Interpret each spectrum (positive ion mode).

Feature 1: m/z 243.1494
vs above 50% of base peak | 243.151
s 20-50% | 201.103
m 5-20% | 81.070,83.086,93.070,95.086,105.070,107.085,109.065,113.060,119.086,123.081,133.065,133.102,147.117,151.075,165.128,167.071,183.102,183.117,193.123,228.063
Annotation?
Mass differences fit C3H6 to 201.103. By mass alone: 147.117 C11H15+, 133.102 C10H13+, 123.081 C8H11O+, 119.086 C9H11+, 109.065 C7H9O+, 107.085 C8H11+, 105.070 C8H9+, 95.086 C7H11+, 93.070 C7H9+, 83.086 C6H11+, 81.070 C6H9+. No confident formula. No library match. Observed at 8.0 min.

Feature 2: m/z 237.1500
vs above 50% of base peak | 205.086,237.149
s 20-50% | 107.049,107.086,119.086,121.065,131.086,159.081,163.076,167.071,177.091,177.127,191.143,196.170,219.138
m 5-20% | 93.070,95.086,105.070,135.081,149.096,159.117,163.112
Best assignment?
Ion formula C14H21O3+; adduct and structure open. Observed at 8.0 min.
Peak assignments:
- 93.070 C7H9+
- 95.086 C7H11+
- 105.070 C8H9+
- 107.049 C7H7O+
- 107.086 C8H11+
- 119.086 C9H11+
- 121.065 C8H9O+
- 131.086 C10H11+
- 135.081 C9H11O+
- 149.096 C10H13O+
- 159.081 C11H11O+
- 159.117 C12H15+
- 163.076 C10H11O2+
- 163.112 C11H15O+
- 167.071 C9H11O3+
- 177.091 C11H13O2+
- 177.127 C12H17O+
- 191.143 C13H19O+
- 219.138 C14H19O2+
- 237.149 C14H21O3+ (precursor)

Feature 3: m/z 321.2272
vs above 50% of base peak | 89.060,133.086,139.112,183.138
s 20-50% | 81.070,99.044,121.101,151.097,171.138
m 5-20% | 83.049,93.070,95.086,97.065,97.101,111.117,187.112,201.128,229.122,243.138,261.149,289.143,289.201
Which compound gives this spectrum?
Likely formula C16H32O6 ([M+H]+, ion C16H33O6+). Observed at 8.2 min.
Peak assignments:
- 81.070 C6H9+
- 83.049 C5H7O+
- 89.060 C4H9O2+
- 93.070 C7H9+
- 95.086 C7H11+
- 97.065 C6H9O+
- 97.101 C7H13+
- 99.044 C5H7O2+
- 111.117 C8H15+
- 121.101 C9H13+
- 133.086 C6H13O3+
- 139.112 C9H15O+
- 151.097 C6H15O4+
- 171.138 C10H19O2+
- 289.201 C15H29O5+

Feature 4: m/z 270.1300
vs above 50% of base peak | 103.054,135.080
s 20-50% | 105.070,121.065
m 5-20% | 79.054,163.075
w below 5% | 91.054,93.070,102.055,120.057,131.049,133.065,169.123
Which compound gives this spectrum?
By mass alone: 105.070 C8H9+, 103.054 C8H7+, 79.054 C6H7+. No confident formula. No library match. Observed at 8.3 min.

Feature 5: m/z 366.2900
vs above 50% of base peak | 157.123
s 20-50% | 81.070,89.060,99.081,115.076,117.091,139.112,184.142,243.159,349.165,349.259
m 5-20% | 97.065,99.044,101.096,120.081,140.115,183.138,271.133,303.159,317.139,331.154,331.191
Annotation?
By mass alone: 157.123 C9H17O2+, 139.112 C9H15O+, 120.081 C8H10N+, 117.091 C6H13O2+, 115.076 C6H11O2+, 101.096 C6H13O+, 99.081 C6H11O+, 99.044 C5H7O2+, 97.065 C6H9O+, 89.060 C4H9O2+, 81.070 C6H9+. Possible markers: 89.060 (polyethylene glycol unit). No confident formula. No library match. Observed at 8.3 min.

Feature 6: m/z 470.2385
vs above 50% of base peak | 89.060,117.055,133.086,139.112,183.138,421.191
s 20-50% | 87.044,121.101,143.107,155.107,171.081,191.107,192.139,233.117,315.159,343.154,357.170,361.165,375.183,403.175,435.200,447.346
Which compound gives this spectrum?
Ion formula probably C23H36NO9+. Observed at 8.3 min.
Peak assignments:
- 87.044 C4H7O2+
- 89.060 C4H9O2+
- 117.055 C5H9O3+
- 121.101 C9H13+
- 133.086 C6H13O3+
- 139.112 C9H15O+
- 143.107 C8H15O2+
- 155.107 C9H15O2+
- 171.081 C12H11O+
- 183.138 C11H19O2+
- 191.107 C12H15O2+
- 192.139 C12H18NO+
- 233.117 C14H17O3+
- 343.154 C20H23O5+
- 357.170 C21H25O5+
- 361.165 C20H25O6+
- 403.175 C22H27O7+

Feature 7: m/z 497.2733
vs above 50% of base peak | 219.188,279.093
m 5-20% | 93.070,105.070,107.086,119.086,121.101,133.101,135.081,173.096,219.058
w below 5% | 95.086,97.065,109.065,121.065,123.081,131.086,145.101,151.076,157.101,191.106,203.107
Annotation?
By mass alone: 135.081 C9H11O+, 133.101 C10H13+, 121.101 C9H13+, 119.086 C9H11+, 107.086 C8H11+, 105.070 C8H9+, 93.070 C7H9+. No confident formula. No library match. Observed at 8.4 min.

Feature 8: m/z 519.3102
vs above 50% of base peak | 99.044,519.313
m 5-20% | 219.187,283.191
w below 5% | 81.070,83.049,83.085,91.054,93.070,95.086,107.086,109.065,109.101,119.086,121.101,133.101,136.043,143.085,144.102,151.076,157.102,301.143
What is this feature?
By mass alone: 144.102 C7H14NO2+, 99.044 C5H7O2+, 95.086 C7H11+, 81.070 C6H9+. No confident formula. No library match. Observed at 8.5 min.

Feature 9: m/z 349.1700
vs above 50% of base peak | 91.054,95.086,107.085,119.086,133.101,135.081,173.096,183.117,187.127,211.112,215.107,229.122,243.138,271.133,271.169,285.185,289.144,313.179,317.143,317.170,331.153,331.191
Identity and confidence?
Likely calcium adduct ion: CaC15H32NO3Cl+. Observed at 8.8 min.

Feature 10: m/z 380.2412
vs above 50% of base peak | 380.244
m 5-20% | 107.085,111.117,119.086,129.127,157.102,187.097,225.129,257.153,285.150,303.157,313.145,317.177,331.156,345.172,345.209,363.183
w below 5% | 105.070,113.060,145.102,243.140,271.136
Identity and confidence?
By mass alone: 157.102 C12H13+, 129.127 C8H17O+, 119.086 C9H11+, 113.060 C6H9O2+, 111.117 C8H15+, 107.085 C8H11+, 105.070 C8H9+. No confident formula. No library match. Observed at 8.8 min.

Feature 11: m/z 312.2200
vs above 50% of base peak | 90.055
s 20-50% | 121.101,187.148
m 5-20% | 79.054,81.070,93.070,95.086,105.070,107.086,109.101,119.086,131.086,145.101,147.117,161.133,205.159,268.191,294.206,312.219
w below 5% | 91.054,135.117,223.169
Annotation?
By mass alone: 161.133 C12H17+, 147.117 C11H15+, 121.101 C9H13+, 119.086 C9H11+, 109.101 C8H13+, 107.086 C8H11+, 105.070 C8H9+, 95.086 C7H11+, 93.070 C7H9+, 90.055 C3H8NO2+, 81.070 C6H9+, 79.054 C6H7+. No confident formula. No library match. Observed at 8.8 min.

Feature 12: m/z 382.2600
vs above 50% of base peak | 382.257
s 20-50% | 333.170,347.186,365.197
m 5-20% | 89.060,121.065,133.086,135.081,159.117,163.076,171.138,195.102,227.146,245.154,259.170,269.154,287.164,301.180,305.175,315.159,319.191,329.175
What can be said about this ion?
By mass alone: 171.138 C10H19O2+, 159.117 C12H15+, 135.081 C9H11O+, 133.086 C6H13O3+, 121.065 C8H9O+, 89.060 C4H9O2+. Possible markers: 133.086 (polyethylene glycol unit), 89.060 (polyethylene glycol unit). No confident formula. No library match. Observed at 8.9 min.

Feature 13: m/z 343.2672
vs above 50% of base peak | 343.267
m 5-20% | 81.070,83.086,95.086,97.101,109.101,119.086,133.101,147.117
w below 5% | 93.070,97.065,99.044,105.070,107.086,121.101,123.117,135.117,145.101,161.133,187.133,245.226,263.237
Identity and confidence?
Ion formula probably C20H39O2S+. Observed at 9.0 min.
Peak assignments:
- 81.070 C6H9+
- 83.086 C6H11+
- 93.070 C7H9+
- 95.086 C7H11+
- 97.065 C6H9O+
- 97.101 C7H13+
- 99.044 C5H7O2+
- 105.070 C8H9+
- 107.086 C8H11+
- 109.101 C8H13+
- 119.086 C9H11+
- 121.101 C9H13+
- 123.117 C9H15+
- 133.101 C10H13+
- 135.117 C10H15+
- 145.101 C11H13+
- 147.117 C11H15+
- 161.133 C12H17+
- 245.226 C18H29+
- 263.237 C18H31O+
- 343.267 C20H39O2S+ (precursor)

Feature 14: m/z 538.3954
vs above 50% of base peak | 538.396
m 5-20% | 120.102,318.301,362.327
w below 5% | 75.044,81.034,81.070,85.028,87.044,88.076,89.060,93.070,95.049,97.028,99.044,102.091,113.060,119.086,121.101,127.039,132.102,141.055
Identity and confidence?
Ranked ion formulas (unconfirmed): C27H56NO9+, score 0.69. Under C27H56NO9+: fragments: 362.327 C20H44NO4+, 318.301 C18H40NO3+, 141.055 C7H9O3+, 127.039 C6H7O3+, 121.101 C9H13+, 119.086 C9H11+, 113.060 C6H9O2+, 99.044 C5H7O2+, 97.028 C5H5O2+, 95.049 C6H7O+, 93.070 C7H9+, 89.060 C4H9O2+, 87.044 C4H7O2+, 85.028 C4H5O2+, 81.070 C6H9+, 81.034 C5H5O+, 75.044 C3H7O2+. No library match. Observed at 9.1 min.

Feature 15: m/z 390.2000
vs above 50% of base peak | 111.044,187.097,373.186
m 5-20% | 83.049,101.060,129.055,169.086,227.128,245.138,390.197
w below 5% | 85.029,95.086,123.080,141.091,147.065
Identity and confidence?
By mass alone: 129.055 C6H9O3+, 111.044 C6H7O2+, 101.060 C5H9O2+, 83.049 C5H7O+. No confident formula. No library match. Observed at 9.1 min.

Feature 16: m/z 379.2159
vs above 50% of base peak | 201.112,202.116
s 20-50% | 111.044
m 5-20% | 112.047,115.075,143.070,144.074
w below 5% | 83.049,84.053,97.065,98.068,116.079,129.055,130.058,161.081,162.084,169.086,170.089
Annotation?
By mass alone: 143.070 C7H11O3+, 115.075 C6H11O2+, 111.044 C6H7O2+. No confident formula. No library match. Observed at 9.2 min.

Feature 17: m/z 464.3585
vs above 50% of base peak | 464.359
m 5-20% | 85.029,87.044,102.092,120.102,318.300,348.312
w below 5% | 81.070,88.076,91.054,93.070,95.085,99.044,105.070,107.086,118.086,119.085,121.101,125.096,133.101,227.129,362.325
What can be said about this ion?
Ion formula C24H50NO7+; adduct and structure open. A better scan would help confirm this. Observed at 9.2 min.
Peak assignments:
- 81.070 C6H9+
- 85.029 C4H5O2+
- 87.044 C4H7O2+
- 88.076 C4H10NO+
- 91.054 C7H7+
- 93.070 C7H9+
- 95.085 C7H11+
- 99.044 C5H7O2+
- 102.092 C5H12NO+
- 105.070 C8H9+
- 107.086 C8H11+
- 118.086 C5H12NO2+
- 119.085 C9H11+
- 120.102 C5H14NO2+
- 121.101 C9H13+
- 125.096 C8H13O+
- 133.101 C10H13+
- 227.129 C12H19O4+
- 318.300 C18H40NO3+
- 348.312 C19H42NO4+
- 362.325 C20H44NO4+
- 464.359 C24H50NO7+ (precursor)

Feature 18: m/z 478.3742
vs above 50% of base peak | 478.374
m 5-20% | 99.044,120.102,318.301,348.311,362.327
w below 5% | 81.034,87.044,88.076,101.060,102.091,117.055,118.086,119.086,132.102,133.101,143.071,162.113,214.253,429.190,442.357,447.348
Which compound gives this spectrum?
Ranked ion formulas (unconfirmed): C25H52NO7+, score 0.78. Under C25H52NO7+: peaks explained: 362.327 C20H44NO4+, 348.311 C19H42NO4+, 318.301 C18H40NO3+, 214.253 C14H32N+, 162.113 C7H16NO3+, 143.071 C7H11O3+, 133.101 C10H13+, 119.086 C9H11+, 117.055 C5H9O3+, 101.060 C5H9O2+, 99.044 C5H7O2+, 87.044 C4H7O2+, 81.034 C5H5O+. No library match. Observed at 9.2 min.

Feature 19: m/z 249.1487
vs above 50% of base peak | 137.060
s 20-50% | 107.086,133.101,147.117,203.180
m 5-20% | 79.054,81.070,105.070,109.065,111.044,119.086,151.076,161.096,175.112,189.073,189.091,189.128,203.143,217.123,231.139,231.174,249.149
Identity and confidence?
Likely formula C15H20O3 ([M+H]+, ion C15H21O3+). Observed at 9.2 min.
Peak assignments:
- 79.054 C6H7+
- 81.070 C6H9+
- 105.070 C8H9+
- 107.086 C8H11+
- 109.065 C7H9O+
- 111.044 C6H7O2+
- 119.086 C9H11+
- 133.101 C10H13+
- 137.060 C8H9O2+
- 147.117 C11H15+
- 151.076 C9H11O2+
- 161.096 C11H13O+
- 175.112 C12H15O+
- 189.091 C12H13O2+
- 189.128 C13H17O+
- 203.143 C14H19O+
- 217.123 C14H17O2+
- 231.139 C15H19O2+
- 249.149 C15H21O3+ (precursor)

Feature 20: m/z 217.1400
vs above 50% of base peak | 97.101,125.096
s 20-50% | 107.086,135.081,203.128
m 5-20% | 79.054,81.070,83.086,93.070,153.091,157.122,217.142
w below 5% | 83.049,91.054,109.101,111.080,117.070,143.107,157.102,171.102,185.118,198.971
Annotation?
No confident formula. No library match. Observed at 9.3 min.

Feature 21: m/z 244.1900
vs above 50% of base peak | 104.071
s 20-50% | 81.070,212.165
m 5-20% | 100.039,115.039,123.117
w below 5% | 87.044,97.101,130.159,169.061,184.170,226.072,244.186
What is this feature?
Ion formula probably C13H26NO3+. A better scan would help confirm this. Observed at 9.4 min.
Structure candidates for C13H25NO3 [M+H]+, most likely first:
- methyl 4-[bis(2-methylpropyl)amino]-4-oxobutanoate, COC(=O)CCC(=O)N(CC(C)C)CC(C)C: 0.13
- CCCCN(CCCC)C(=O)CCC(=O)OC (in silico): 0.08
- something else: 0.79
Peak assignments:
- 81.070 C6H9+
- 100.039 C4H6NO2+
- 104.071 C4H10NO2+
- 115.039 C5H7O3+
- 123.117 C9H15+
- 212.165 C12H22NO2+

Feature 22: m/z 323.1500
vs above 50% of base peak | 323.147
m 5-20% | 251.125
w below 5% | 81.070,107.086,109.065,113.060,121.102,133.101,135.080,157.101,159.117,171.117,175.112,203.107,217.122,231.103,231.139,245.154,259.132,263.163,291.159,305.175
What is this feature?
By mass alone: 171.117 C13H15+, 159.117 C12H15+, 157.101 C12H13+, 135.080 C9H11O+, 121.102 C9H13+, 109.065 C7H9O+, 107.086 C8H11+, 81.070 C6H9+. No confident formula. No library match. Observed at 9.4 min.

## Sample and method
Source given for the study: environmental samples
Instrument: Q Exactive
Material: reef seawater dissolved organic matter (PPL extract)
Setting: coral reef, Moorea
Extract: solid-phase extraction (PPL)
Study: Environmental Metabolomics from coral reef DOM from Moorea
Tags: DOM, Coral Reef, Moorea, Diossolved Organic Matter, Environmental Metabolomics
